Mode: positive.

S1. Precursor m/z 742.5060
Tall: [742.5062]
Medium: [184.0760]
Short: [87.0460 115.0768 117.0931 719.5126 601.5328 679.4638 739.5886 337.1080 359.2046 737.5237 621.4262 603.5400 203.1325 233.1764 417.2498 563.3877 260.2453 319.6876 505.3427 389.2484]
Low-mass fragments fit 87.0460 C4H7O2+. Tentative formulas, best first: C40H72NO11+, score 0.10. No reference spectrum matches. It comes off at 576 s.

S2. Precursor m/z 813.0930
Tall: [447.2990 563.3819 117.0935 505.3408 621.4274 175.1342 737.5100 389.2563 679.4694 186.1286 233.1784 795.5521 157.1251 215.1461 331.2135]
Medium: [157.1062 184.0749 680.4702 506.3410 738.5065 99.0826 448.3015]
Low-mass fragments fit 117.0935 C6H13O2+, 99.0826 C6H11O+. No formula scored well. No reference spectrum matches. It comes off at 589 s.

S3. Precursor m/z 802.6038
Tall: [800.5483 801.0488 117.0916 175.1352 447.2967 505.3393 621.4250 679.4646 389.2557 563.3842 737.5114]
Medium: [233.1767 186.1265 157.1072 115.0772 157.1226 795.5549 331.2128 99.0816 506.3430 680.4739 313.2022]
No formula scored well. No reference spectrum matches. It comes off at 595 s.

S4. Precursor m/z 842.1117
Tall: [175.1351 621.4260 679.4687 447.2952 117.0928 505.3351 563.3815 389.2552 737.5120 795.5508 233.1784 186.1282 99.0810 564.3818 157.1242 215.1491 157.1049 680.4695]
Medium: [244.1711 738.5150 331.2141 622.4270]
No formula scored well. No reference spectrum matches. It comes off at 602 s.

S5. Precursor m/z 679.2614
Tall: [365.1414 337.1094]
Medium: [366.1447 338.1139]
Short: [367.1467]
Tentative formulas, best first: C33H43O15+, score 0.46. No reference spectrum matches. It comes off at 583 s.

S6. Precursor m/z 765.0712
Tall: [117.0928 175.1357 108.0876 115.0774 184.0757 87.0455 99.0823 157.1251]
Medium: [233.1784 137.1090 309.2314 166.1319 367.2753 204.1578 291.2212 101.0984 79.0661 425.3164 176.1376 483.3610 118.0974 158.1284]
Low-mass fragments fit 157.1251 C9H17O2+, 137.1090 C8H13N2+, 101.0984 C6H13O+, 87.0455 C4H7O2+. No formula scored well. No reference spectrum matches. It comes off at 579 s.

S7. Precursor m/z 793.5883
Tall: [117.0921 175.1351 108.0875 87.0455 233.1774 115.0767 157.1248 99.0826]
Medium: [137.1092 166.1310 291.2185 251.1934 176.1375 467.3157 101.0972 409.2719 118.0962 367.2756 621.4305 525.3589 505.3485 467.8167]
Low-mass fragments fit 157.1248 C9H17O2+, 137.1092 C8H13N2+, 99.0826 C6H11O+, 87.0455 C4H7O2+. No formula scored well. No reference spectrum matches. It comes off at 595 s.

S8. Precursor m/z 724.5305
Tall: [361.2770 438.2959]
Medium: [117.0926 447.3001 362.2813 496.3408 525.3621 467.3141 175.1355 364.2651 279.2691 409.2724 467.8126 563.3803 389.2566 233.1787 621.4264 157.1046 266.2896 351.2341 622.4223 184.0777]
Ion formula probably C41H75NO7P+. Likely class: Glycerophospholipids. A better scan would help confirm this. Estimated probability 0.80. It comes off at 584 s.
Annotated peaks: 622.4223 C35H61NO6P+ | 621.4264 C36H62O6P+ | 496.3408 C24H51NO7P+ | 467.3141 C23H48O7P+ | 438.2959 C21H45NO6P+ | 409.2724 C20H42O6P+ | 361.2770 C23H37O3+ | 279.2691 C19H35O+ | 184.0777 C12H10NO+ | 175.1355 C9H19O3+ | 117.0926 C6H13O2+

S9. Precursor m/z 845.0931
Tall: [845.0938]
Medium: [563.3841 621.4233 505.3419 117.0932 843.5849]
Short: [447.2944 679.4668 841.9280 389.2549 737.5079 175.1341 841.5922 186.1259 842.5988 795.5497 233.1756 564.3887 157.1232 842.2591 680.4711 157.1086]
Low-mass fragments fit 117.0932 C6H13O2+. No formula scored well. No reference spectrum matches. It comes off at 601 s.

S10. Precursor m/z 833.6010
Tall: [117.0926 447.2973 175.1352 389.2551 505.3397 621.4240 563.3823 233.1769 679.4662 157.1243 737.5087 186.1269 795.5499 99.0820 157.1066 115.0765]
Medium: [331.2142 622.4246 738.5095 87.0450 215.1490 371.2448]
Low-mass fragments fit 87.0450 C4H7O2+. No formula scored well. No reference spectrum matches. It comes off at 603 s.

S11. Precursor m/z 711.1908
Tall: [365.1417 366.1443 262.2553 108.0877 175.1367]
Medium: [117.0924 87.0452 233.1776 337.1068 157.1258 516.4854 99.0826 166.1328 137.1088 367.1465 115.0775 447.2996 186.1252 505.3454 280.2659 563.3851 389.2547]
Low-mass fragments fit 137.1088 C8H13N2+, 99.0826 C6H11O+, 87.0452 C4H7O2+. No formula scored well. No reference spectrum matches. It comes off at 571 s.

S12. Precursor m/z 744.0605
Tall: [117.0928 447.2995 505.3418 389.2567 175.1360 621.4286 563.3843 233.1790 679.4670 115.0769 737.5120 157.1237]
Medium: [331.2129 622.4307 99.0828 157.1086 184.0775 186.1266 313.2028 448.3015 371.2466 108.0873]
Low-mass fragments fit 99.0828 C6H11O+. No formula scored well. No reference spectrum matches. It comes off at 568 s.

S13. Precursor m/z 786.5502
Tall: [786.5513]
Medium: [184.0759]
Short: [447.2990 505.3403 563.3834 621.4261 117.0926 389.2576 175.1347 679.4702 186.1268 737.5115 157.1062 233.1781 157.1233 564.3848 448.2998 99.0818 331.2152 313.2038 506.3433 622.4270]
Ion formula probably C44H78NNaO7P+. This ion alone may not settle the call. Estimated probability 0.71. It comes off at 578 s.
Annotated peaks: 786.5513 C44H78NNaO7P+ (precursor) | 447.2990 C25H45NaO3P+ | 233.1781 C12H25O4+ | 175.1347 C9H19O3+ | 157.1233 C9H17O2+ | 117.0926 C6H13O2+ | 99.0818 C6H11O+

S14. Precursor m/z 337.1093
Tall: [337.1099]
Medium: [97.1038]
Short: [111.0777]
Ion formula probably C18H18NaO5+. A better scan would help confirm this. It comes off at 578 s.

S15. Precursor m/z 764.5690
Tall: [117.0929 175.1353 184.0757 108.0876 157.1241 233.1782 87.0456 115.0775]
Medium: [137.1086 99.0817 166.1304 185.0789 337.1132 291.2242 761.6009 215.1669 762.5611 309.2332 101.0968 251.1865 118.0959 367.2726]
Low-mass fragments fit 137.1086 C8H13N2+, 87.0456 C4H7O2+. No formula scored well. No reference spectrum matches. It comes off at 578 s.

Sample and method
Organism or sample type: Homo sapiens
Mass spectrometer: maXis
Preparation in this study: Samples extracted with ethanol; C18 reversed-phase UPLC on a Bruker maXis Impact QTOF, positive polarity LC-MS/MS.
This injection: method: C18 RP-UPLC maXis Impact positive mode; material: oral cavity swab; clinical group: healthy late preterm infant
